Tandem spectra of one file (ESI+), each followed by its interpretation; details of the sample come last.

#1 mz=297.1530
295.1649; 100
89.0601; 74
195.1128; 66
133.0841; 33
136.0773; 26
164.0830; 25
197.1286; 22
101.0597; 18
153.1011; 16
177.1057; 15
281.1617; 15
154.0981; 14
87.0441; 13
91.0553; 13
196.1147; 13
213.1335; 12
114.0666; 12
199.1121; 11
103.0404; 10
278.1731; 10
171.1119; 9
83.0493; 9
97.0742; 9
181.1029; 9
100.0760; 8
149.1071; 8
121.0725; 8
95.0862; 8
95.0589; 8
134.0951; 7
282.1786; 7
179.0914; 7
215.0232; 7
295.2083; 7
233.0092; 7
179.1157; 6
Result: Low-mass fragments fit 95.0862 C7H11+, 91.0553 C7H7+, 89.0601 C4H9O2+, 87.0441 C4H7O2+. Possible markers: 89.0601 (polyethylene glycol unit). Elutes at 115 s.

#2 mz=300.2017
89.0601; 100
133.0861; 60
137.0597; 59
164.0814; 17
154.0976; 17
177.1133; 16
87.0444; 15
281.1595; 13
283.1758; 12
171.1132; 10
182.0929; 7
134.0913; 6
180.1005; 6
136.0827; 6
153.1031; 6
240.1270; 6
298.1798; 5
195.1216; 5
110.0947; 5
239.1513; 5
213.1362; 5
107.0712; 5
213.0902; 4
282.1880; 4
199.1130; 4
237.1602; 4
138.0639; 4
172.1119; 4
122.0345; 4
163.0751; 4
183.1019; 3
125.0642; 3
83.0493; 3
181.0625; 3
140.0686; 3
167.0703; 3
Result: Likely Hexaethylene glycol, OCCOCCOCCOCCOCCOCCO (C12H26O7, [M+NH4]+). A better scan would help confirm this. Elutes at 122 s.
Peak assignments: 87.0444 C4H7O2+; 89.0601 C4H9O2+ (*CCOCCO); 107.0712 C4H11O3+ (*OCCOCCO); 133.0861 C6H13O3+ (*CCOCCOCCO); 137.0597 C8H9O2+; 195.1216 C8H19O5+ (*OCCOCCOCCOCCO); 239.1513 C10H23O6+ (*OCCOCCOCCOCCOCCO); 283.1758 C12H27O7+ loss of NH3
Chance of each structure for C12H26O7 [M+NH4]+: Hexaethylene glycol, OCCOCCOCCOCCOCCOCCO (78%); none of these (22%)

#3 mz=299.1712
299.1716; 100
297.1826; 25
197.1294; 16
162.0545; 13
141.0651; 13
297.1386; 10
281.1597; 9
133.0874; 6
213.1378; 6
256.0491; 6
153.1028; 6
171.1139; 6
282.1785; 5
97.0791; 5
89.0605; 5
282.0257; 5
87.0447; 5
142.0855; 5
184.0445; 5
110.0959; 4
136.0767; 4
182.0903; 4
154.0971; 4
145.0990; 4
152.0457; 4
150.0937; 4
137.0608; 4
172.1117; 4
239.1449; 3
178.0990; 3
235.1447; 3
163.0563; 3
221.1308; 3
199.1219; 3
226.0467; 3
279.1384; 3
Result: Mass differences fit H2O to 281.1597. Low-mass fragments fit 89.0605 C4H9O2+, 87.0447 C4H7O2+. Possible markers: 89.0605 (polyethylene glycol unit). Elutes at 98 s.

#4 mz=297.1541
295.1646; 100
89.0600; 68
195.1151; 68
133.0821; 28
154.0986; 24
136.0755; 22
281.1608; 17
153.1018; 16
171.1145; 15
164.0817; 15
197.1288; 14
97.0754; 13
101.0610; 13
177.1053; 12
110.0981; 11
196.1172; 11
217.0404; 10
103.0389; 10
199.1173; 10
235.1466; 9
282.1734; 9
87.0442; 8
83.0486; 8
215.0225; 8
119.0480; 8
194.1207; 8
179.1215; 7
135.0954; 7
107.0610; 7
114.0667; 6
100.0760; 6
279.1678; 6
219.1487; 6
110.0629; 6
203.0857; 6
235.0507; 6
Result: Low-mass fragments fit 110.0981 C7H12N+, 103.0389 C4H7O3+, 89.0600 C4H9O2+, 87.0442 C4H7O2+. Possible markers: 89.0600 (polyethylene glycol unit). Elutes at 114 s.

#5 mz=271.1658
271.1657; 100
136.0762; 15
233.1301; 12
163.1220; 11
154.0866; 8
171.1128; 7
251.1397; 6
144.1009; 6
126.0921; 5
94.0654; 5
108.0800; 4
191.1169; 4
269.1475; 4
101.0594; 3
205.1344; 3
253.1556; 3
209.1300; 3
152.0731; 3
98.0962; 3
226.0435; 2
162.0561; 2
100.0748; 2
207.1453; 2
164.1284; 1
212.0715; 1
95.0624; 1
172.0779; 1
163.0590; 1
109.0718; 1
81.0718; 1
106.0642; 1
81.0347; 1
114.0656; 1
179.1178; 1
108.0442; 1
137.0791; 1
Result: Mass differences fit H2O to 253.1556. Tentative formulas, best first: C13H23N2O4+ 0.89. If right, neutral C13H22N2O4, [M+H]+. Under C13H23N2O4+: peaks explained: 253.1556 C13H21N2O3+, 209.1300 C11H17N2O2+, 205.1344 C12H17N2O+, 191.1169 C11H15N2O+, 179.1178 C10H15N2O+, 172.0779 C11H10NO+, 171.1128 C8H15N2O2+, 164.1284 C7H18NO3+, 163.1220 C10H15N2+, 154.0866 C8H12NO2+, 144.1009 C7H14NO2+, 136.0762 C8H10NO+, 126.0921 C7H12NO+, 108.0800 C7H10N+, 108.0442 C6H6NO+, 106.0642 C7H8N+, 101.0594 C5H9O2+, 100.0748 C5H10NO+, 98.0962 C6H12N+, 95.0624 C5H7N2+, 94.0654 C6H8N+, 81.0718 C6H9+, 81.0347 C5H5O+. Elutes at 104 s.

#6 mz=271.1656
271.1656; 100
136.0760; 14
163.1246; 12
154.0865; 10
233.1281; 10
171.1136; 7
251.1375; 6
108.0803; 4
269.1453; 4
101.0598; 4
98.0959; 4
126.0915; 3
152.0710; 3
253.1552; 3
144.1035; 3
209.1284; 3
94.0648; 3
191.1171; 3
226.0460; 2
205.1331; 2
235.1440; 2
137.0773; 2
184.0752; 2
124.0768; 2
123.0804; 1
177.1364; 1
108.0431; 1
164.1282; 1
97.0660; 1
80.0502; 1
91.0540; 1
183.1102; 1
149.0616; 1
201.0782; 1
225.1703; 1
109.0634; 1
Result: Mass differences fit H2O to 253.1552, 2 H2O to 235.1440. Tentative formulas, best first: C13H23N2O4+ 0.90. If right, neutral C13H22N2O4, [M+H]+. Under C13H23N2O4+: main product ions: 253.1552 C13H21N2O3+, 235.1440 C13H19N2O2+, 209.1284 C11H17N2O2+, 205.1331 C12H17N2O+, 191.1171 C11H15N2O+, 171.1136 C8H15N2O2+, 163.1246 C10H15N2+, 154.0865 C8H12NO2+, 152.0710 C8H10NO2+, 149.0616 C9H9O2+, 144.1035 C7H14NO2+, 136.0760 C8H10NO+, 126.0915 C7H12NO+, 124.0768 C7H10NO+, 123.0804 C8H11O+, 108.0803 C7H10N+, 101.0598 C5H9O2+, 98.0959 C6H12N+, 97.0660 C6H9O+, 94.0648 C6H8N+, 91.0540 C7H7+, 80.0502 C5H6N+. Elutes at 105 s.

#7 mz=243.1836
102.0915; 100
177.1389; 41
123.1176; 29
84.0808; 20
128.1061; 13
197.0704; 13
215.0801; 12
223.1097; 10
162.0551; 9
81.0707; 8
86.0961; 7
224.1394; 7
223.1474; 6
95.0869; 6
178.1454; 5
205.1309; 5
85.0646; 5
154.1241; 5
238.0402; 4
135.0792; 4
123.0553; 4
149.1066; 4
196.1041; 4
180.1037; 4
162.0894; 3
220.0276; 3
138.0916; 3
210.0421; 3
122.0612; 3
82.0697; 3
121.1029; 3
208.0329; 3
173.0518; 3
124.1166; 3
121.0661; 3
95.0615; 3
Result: Low-mass fragments fit 123.1176 C9H15+, 95.0869 C7H11+, 86.0961 C5H12N+, 84.0808 C5H10N+, 81.0707 C6H9+. Possible markers: 84.0808 (lysine or pipecolate immonium). Elutes at 103 s.

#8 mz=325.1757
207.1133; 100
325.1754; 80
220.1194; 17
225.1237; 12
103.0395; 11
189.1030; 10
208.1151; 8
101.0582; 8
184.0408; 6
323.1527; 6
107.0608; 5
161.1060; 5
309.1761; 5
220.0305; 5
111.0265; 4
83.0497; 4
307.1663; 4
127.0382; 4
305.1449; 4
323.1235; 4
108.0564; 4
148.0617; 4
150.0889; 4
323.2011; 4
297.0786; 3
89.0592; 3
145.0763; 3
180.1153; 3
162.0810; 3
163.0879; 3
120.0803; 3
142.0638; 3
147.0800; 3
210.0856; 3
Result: Tentative formulas, best first: C16H25N2O5+ 0.54. If right, neutral C16H24N2O5, [M+H]+. Under C16H25N2O5+: fragment formulas: 225.1237 C11H17N2O3+, 220.1194 C9H18NO5+, 207.1133 C11H15N2O2+, 189.1030 C11H13N2O+, 107.0608 C6H7N2+, 103.0395 C4H7O3+. Elutes at 112 s.

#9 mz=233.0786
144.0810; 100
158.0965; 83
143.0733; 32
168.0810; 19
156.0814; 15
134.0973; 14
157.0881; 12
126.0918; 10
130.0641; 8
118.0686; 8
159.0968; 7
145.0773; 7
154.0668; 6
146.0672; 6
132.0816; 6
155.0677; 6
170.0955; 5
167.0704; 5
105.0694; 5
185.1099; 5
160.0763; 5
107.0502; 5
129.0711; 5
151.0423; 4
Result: Ion formula C11H14NaO4+; adduct and structure open. This ion alone may not settle the call. Much of the strong signal is not assigned to this ion. Elutes at 109 s.

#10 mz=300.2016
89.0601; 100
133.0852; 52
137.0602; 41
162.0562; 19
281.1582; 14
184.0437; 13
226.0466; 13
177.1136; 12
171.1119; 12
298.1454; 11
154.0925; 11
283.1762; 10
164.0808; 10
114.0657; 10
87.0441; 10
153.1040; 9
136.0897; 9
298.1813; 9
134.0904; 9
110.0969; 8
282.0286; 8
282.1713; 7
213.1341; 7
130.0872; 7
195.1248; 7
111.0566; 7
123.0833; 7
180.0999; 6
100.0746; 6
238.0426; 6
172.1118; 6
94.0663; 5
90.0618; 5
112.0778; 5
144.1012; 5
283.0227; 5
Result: Low-mass fragments fit 112.0778 C6H10NO+, 111.0566 C5H7N2O+, 94.0663 C6H8N+, 89.0601 C4H9O2+, 87.0441 C4H7O2+. Possible markers: 89.0601 (polyethylene glycol unit). Tentative formulas, best first: C13H26N5O3+ 0.35. Elutes at 104 s.

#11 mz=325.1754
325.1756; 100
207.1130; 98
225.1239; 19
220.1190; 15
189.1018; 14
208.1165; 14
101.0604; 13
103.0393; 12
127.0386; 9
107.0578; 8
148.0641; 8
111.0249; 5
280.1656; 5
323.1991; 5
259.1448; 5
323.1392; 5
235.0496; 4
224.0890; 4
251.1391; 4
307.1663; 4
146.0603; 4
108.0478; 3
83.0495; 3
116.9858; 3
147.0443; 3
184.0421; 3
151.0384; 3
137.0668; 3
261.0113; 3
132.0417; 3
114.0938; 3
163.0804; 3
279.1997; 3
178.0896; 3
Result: Low-mass fragments fit 103.0393 C4H7O3+. Tentative formulas, best first: C16H25N2O5+ 0.48. Elutes at 111 s.

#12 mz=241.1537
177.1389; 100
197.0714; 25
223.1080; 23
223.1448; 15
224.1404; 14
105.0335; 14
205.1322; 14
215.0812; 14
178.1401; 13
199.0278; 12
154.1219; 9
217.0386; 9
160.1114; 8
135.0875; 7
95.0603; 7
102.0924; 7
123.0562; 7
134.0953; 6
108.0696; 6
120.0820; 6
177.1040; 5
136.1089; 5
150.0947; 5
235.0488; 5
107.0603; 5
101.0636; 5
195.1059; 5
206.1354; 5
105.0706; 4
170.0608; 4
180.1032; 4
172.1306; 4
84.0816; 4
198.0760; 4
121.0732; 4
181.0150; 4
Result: Mass differences fit H2O to 223.1448, 2 H2O to 205.1322, CH2O2 + H2O to 177.1389. Tentative formulas, best first: C12H21N2O3+ 0.76. If right, neutral C12H20N2O3, [M+H]+. Under C12H21N2O3+: fragments: 223.1448 C12H19N2O2+, 205.1322 C12H17N2O+, 180.1032 C10H14NO2+, 177.1389 C11H17N2+, 177.1040 C10H13N2O+, 160.1114 C11H14N+, 154.1219 C9H16NO+, 134.0953 C9H12N+, 123.0562 C6H7N2O+, 120.0820 C8H10N+, 107.0603 C6H7N2+, 105.0706 C8H9+, 105.0335 C7H5O+, 102.0924 C5H12NO+, 95.0603 C5H7N2+, 84.0816 C5H10N+. Elutes at 116 s.

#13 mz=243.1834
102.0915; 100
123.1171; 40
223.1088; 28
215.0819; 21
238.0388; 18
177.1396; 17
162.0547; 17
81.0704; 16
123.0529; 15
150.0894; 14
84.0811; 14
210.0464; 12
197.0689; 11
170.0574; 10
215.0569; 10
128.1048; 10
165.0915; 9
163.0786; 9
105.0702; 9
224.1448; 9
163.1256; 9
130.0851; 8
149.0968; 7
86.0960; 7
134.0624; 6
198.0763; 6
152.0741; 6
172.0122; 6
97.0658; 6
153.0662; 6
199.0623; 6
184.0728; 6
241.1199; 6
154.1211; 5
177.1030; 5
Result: Low-mass fragments fit 86.0960 C5H12N+, 84.0811 C5H10N+, 81.0704 C6H9+. Elutes at 99 s.

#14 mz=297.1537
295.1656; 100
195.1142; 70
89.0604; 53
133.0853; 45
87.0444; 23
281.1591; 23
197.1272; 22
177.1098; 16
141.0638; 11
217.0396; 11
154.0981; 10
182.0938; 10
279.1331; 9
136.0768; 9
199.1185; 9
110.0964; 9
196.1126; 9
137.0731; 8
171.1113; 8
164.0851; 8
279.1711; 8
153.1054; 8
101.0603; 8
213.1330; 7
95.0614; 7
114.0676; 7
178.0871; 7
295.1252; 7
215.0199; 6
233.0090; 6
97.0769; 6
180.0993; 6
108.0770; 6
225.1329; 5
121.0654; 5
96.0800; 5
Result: Low-mass fragments fit 97.0769 C5H9N2+, 95.0614 C5H7N2+, 89.0604 C4H9O2+, 87.0444 C4H7O2+. Possible markers: 89.0604 (polyethylene glycol unit). Elutes at 110 s.

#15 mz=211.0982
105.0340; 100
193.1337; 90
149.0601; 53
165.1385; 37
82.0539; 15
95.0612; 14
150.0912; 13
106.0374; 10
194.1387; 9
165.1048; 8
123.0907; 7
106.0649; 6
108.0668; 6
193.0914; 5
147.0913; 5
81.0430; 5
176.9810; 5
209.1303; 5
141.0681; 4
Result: Ion formula probably C11H15O4+. A better scan would help confirm this. Much of the strong signal is not assigned to this ion. Elutes at 116 s.

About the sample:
Organism: Homo sapiens
Mass spectrometer: impact
Method: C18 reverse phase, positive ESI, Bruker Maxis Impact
Clinical group: healthy
Extract: methanol-water (1:1)
Material: feces
Title: SEED Grants - - Fecal
